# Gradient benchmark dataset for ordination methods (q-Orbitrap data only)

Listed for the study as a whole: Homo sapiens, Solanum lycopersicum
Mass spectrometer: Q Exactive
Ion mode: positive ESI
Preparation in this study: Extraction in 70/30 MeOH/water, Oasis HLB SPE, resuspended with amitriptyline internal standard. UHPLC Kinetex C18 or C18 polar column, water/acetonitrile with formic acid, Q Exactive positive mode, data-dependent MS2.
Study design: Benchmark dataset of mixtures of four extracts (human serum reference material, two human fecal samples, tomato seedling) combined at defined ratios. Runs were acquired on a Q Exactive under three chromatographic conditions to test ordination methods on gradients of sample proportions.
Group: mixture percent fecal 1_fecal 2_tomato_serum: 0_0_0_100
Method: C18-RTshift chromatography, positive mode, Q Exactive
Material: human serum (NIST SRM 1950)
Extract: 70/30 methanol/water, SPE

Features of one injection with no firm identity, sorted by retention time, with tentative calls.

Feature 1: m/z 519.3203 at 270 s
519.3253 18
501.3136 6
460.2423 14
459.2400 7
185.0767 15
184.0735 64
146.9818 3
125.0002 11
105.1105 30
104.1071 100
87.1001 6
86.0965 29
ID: Low-mass fragments fit 104.1071 C5H14NO+, 86.0965 C5H12N+. Commonly read as 104.1071 (choline), though other structures fit.

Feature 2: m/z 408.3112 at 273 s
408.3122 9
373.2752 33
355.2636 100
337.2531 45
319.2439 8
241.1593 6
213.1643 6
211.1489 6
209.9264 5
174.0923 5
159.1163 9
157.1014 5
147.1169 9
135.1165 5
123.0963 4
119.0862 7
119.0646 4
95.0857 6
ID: Likely 7alpha-hydroxy-3-oxo-5beta-cholan-24-oate, CC(CCC(=O)O)C1CCC2C3C(O)CC4CC(=O)CCC4(C)C3CCC12C or a close isomer (C24H38O4, [M+NH4]+). Class: Steroids and steroid derivatives. Estimated probability 0.83.
Ranked candidates for C24H38O4 [M+NH4]+: 12alpha-hydroxy-3-oxo-5beta-cholan-24-oate, CC(CCC(=O)O)C1CCC2C3CCC4CC(=O)CCC4(C)C3CC(O)C12C, p=0.28; 7alpha-hydroxy-3-oxo-5beta-cholan-24-oate, CC(CCC(=O)O)C1CCC2C3C(O)CC4CC(=O)CCC4(C)C3CCC12C, p=0.21; CC(CCC(=O)O)C1CCC2C3CC(=O)C4CC(O)CCC4(C)C3CCC12C, p=0.03; something else, p=0.48
Annotated peaks: 95.0857 C7H11+; 119.0862 C9H11+; 135.1165 C10H15+; 147.1169 C11H15+; 157.1014 C12H13+; 159.1163 C12H15+; 174.0923 C11H12NO+; 211.1489 C16H19+; 213.1643 C16H21+; 337.2531 C24H33O+; 355.2636 C24H35O2+; 373.2752 C24H37O3+; 408.3122 C24H42NO4+ (precursor)

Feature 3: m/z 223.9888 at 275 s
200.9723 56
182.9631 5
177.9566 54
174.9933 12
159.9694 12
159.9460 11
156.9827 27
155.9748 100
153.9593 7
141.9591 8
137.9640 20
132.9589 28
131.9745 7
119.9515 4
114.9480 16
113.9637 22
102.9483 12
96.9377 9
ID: Likely inorganic or metal-containing ion. Estimated probability 0.80.

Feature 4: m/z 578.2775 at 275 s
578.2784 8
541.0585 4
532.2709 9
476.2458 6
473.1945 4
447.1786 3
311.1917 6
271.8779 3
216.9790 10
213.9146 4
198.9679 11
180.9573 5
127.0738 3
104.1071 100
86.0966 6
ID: Low-mass fragments fit 104.1071 C5H14NO+, 86.0966 C5H12N+. Commonly read as 104.1071 (choline), though other structures fit.

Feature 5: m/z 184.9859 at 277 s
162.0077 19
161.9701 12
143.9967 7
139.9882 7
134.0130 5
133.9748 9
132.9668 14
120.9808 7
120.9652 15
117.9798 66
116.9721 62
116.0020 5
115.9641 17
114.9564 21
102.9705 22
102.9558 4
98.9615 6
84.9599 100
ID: Likely inorganic or metal-containing ion. Estimated probability 0.80.

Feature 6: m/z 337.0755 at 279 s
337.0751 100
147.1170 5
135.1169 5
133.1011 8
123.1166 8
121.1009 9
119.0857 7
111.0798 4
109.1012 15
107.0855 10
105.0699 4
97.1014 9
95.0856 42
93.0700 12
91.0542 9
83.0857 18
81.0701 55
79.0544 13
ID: Low-mass fragments fit 147.1170 C11H15+, 135.1169 C10H15+, 133.1011 C10H13+, 123.1166 C9H15+, 121.1009 C9H13+, 119.0857 C9H11+, 109.1012 C8H13+, 107.0855 C8H11+, 105.0699 C8H9+, 97.1014 C7H13+, 95.0856 C7H11+, 93.0700 C7H9+, 91.0542 C7H7+, 83.0857 C6H11+, 81.0701 C6H9+, 79.0544 C6H7+. Commonly read as 91.0542 (benzyl or tropylium), though other structures fit. Candidate ion formulas, none certain: C16H17O6S+, score 0.34; C18H19Cl2O2+, score 0.25.

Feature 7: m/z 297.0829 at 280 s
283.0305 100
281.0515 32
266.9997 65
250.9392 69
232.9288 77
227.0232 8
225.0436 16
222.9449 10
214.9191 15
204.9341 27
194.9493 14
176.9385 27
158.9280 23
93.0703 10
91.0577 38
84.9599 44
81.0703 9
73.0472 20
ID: Likely iron adduct ion: FeC10H25O4S+. Estimated probability 0.56.

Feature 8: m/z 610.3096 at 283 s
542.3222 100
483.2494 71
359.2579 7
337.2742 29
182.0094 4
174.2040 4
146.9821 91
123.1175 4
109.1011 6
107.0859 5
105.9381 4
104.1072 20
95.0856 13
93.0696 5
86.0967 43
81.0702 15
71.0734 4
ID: Low-mass fragments fit 109.1011 C8H13+, 104.1072 C5H14NO+, 95.0856 C7H11+, 86.0967 C5H12N+, 81.0702 C6H9+. Commonly read as 104.1072 (choline), 86.0967 (leucine or isoleucine immonium), though other structures fit.
